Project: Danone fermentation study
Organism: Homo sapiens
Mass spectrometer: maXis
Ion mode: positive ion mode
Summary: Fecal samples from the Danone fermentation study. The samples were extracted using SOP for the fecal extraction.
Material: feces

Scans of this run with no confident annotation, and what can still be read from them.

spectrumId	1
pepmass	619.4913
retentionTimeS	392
321.2405  100 (C18H34NaO3+)
322.2441  20
323.2466  2
END
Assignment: Best ion formula, uncertain: C36H68NaO6+. (p = 0.82)

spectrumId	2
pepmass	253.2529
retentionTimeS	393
81.0709  14
83.0848  4 (C6H11+ loss of C11H22O)
87.0826  3
95.0850  10 (C7H11+ loss of C10H22O)
97.1015  5 (C7H13+ loss of C10H20O)
109.1012  14 (C8H13+ loss of C9H20O)
111.1153  7
123.1181  14
125.1308  3
127.1078  3
141.1276  60 (C9H17O+ loss of C8H16)
142.1317  8
151.1485  6 (C11H19+ loss of C6H14O)
169.1590  4 (C11H21O+ loss of C6H12)
182.2002  3
213.1185  3
235.2429  12 (C17H31+ loss of H2O)
253.2533  100 (C17H33O+ precursor)
END
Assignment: C17H33O+; most likely C17H32O as [M+H]+. No structure assigned. (p = 0.88)

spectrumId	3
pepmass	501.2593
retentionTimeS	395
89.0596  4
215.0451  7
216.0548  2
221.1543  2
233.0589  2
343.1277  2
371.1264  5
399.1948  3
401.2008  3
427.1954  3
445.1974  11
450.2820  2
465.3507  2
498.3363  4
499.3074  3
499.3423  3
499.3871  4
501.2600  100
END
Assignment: Best ion formula, uncertain: C27H37N2O7+.

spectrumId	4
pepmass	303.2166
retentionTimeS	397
89.0232  90 (C3H5O3+)
90.0267  3
145.0855  100 (C7H13O3+ loss of C9H18O2)
146.0900  8
201.1492  19 (C11H21O3+ loss of C5H10O2)
202.1525  4
219.1600  3
END
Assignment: Likely dibutyl 2-butoxybutanedioate, CCCCOC(=O)CC(OCCCC)C(=O)OCCCC (C16H30O5, [M+H]+). (p = 0.72).
Possible structures for C16H30O5 [M+H]+ (probability): 72% dibutyl 2-butoxybutanedioate, CCCCOC(=O)CC(OCCCC)C(=O)OCCCC; 3% bis(2-methylpropyl) 2-(2-methylpropoxy)butanedioate, CC(C)COC(=O)CC(OCC(C)C)C(=O)OCC(C)C; 25% something else

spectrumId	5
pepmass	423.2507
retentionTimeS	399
134.9840  13 (C3H4O4P+)
152.9949  29 (C3H6O5P+)
162.9787  20 (C4H4O5P+)
180.9894  100 (C4H6O6P+)
181.9928  4
199.0003  25 (C4H8O7P+)
237.0517  37 (C8H14O6P+ loss of C12H26O)
238.0567  4
239.1477  2
255.0626  5 (C8H16O7P+ loss of C12H24)
293.1142  25 (C12H22O6P+ loss of C8H18O)
294.1186  3
311.1250  22 (C12H24O7P+ loss of C8H16)
349.1775  12 (C16H30O6P+ loss of C4H10O)
367.1880  27 (C16H32O7P+ loss of C4H8)
368.1912  4
421.3522  3
423.2506  30 (C20H40O7P+ precursor)
END
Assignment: Likely dibutyl 2-dibutoxyphosphorylbutanedioate, CCCCOC(=O)CC(C(=O)OCCCC)P(=O)(OCCCC)OCCCC (C20H39O7P, [M+H]+). (p = 0.76).
Possible structures for C20H39O7P [M+H]+ (probability): 76% dibutyl 2-dibutoxyphosphorylbutanedioate, CCCCOC(=O)CC(C(=O)OCCCC)P(=O)(OCCCC)OCCCC; 24% something else

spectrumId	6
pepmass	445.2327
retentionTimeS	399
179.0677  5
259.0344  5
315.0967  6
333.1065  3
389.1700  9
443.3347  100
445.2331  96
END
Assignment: Best ion formula, uncertain: C20H39NaO7P+.

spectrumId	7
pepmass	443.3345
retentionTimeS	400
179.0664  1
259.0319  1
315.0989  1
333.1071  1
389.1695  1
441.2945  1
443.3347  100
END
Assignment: Ion formula C23H48NaO6+; adduct and structure open. Another ion of the same compound would help confirm this.

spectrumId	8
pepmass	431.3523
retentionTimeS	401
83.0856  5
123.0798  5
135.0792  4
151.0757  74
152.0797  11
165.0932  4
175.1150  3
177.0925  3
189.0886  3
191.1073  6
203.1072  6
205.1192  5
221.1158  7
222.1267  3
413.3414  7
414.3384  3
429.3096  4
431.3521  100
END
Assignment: Candidate ion formulas, none certain: C28H47O3+ 0.91. If C28H47O3+: fragment formulas: 413.3414 C28H45O2+, 203.1072 C13H15O2+, 191.1073 C12H15O2+, 151.0757 C9H11O2+, 123.0798 C8H11O+, 83.0856 C6H11+. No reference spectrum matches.

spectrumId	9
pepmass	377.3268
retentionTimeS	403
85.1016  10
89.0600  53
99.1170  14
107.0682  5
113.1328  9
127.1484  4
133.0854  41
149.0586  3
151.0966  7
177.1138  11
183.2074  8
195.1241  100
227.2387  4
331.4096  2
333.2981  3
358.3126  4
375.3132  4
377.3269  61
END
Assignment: Best ion formula, uncertain: C21H45O5+. Another ion of the same compound would help confirm this.

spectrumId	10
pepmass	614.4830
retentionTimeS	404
85.1000  3
87.0426  2
89.0597  18 (C4H9O2+)
113.1322  4 (C8H17+)
117.0890  2
127.1470  2
133.0867  21 (C6H13O3+)
134.0884  1
177.1127  7 (C8H17O4+)
183.2093  4
221.1355  2
271.2618  3 (C17H35O2+)
315.2924  2
325.1977  2
415.2552  4 (C18H39O10+ loss of C13H29N)
597.4589  31 (C31H65O10+ loss of NH3)
598.4616  11
614.4840  100 (C31H68NO10+ precursor)
END
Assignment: Best ion formula, uncertain: C31H68NO10+. Another ion of the same compound would help confirm this. (p = 0.84)

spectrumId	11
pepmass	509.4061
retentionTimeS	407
85.1011  31 (C6H13+)
89.0600  88
113.1319  19 (C8H17+)
117.0907  14 (C6H13O2+)
133.0854  100
149.0602  11 (C9H9O2+)
155.0100  12
177.1107  60
183.2100  22 (C13H27+)
271.2625  16 (C17H35O2+)
283.1781  11
315.2972  12
327.2006  87 (C14H31O8+ loss of C13H26)
328.2020  11
341.3076  11
493.3943  12
507.3611  10
509.4029  98 (C27H57O8+ precursor)
END
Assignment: C27H57O8+; most likely C27H56O8 as [M+H]+. No structure assigned. (p = 0.85).
Possible structures for C27H56O8 [M+H]+ (probability): 27% CCCCCCCCCCCCCOCCOCCOCCOCCOCCOCCOCCO; 11% CC(C)CCCCCCCCCCOCCOCCOCCOCCOCCOCCOCCO; 62% something else

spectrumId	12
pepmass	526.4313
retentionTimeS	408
85.1009  10 (C6H13+)
89.0602  40
90.0633  6
99.1152  6
133.0868  29
134.0868  3
177.1108  13
183.2099  4 (C13H27+)
221.1388  6
327.1980  32
328.2025  6
417.2345  4
465.3768  5 (C25H53O7+ loss of C2H7NO)
509.4033  100 (C27H57O8+ loss of NH3)
510.4082  40
511.4079  4
524.4276  4
526.4340  97 (C27H60NO8+ precursor)
END
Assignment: Best ion formula, uncertain: C27H60NO8+. Another ion of the same compound would help confirm this. (p = 0.88)

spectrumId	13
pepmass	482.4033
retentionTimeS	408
85.0994  4
89.0603  29
133.0853  31
139.0146  10
177.1118  8
183.2114  4
213.0511  4
221.1382  4
239.1520  3
271.2621  6
283.1745  49 (C12H27O7+ loss of C13H29N)
284.1739  4
315.2911  3
465.3792  100 (C25H53O7+ loss of NH3)
466.3835  30
467.3882  7
479.3635  3
482.4075  56 (C25H56NO7+ precursor)
END
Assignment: C25H56NO7+; most likely C25H52O7 as [M+NH4]+. No structure assigned. Class: Organooxygen compounds. (p = 0.89).
Possible structures for C25H52O7 [M+NH4]+ (probability): 33% CCCCCCCCCCCCCOCCOCCOCCOCCOCCOCCO; 15% CC(C)CCCCCCCCCCOCCOCCOCCOCCOCCOCCO; 52% something else

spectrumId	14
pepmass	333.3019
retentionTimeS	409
85.1005  13 (C6H13+)
89.0602  94
97.0981  5
99.1175  18 (C7H15+)
105.0344  8
107.0690  11
113.1311  6
127.1468  7
133.0864  22
147.1211  6
149.0590  71
150.0621  5
151.0970  100 (C6H15O4+ loss of C13H26)
152.0994  10
153.1012  5
183.2097  6 (C13H27+ loss of C6H14O4)
331.2303  5
333.3068  16
END
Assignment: [M+H]+ of C19H40O4; a weak lead is 2-[2-(2-tridecoxyethoxy)ethoxy]ethanol, CCCCCCCCCCCCCOCCOCCOCCO or something close to it. Class: Organooxygen compounds. (p = 0.51).
Possible structures for C19H40O4 [M+H]+ (probability): 41% 2-[2-(2-tridecoxyethoxy)ethoxy]ethanol, CCCCCCCCCCCCCOCCOCCOCCO; 59% something else

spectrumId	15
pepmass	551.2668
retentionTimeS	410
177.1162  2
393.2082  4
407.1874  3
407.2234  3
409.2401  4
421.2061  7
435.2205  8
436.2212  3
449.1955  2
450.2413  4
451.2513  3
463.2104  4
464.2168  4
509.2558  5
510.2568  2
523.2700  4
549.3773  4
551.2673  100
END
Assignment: Precursor loses CO to 523.2700, C2H2O to 509.2558. No formula scored well. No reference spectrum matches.
